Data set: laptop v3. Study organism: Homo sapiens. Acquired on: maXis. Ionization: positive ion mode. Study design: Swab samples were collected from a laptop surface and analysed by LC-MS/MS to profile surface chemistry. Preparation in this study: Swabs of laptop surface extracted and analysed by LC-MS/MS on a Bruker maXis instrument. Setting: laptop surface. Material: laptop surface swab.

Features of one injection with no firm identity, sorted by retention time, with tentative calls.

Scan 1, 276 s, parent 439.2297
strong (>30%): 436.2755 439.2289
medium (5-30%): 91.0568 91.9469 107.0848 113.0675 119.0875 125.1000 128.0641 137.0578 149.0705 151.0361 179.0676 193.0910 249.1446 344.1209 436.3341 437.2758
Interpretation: By mass alone: 107.0848 C8H11+. No formula scored well. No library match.

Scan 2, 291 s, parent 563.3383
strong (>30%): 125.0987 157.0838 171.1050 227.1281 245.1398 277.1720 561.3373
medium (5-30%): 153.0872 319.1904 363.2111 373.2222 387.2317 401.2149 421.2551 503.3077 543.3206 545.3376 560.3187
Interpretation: No formula scored well. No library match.

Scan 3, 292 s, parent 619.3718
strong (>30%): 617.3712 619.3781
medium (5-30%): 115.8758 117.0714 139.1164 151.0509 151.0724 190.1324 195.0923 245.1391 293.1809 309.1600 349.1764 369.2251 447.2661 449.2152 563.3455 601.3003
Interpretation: No formula scored well. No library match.
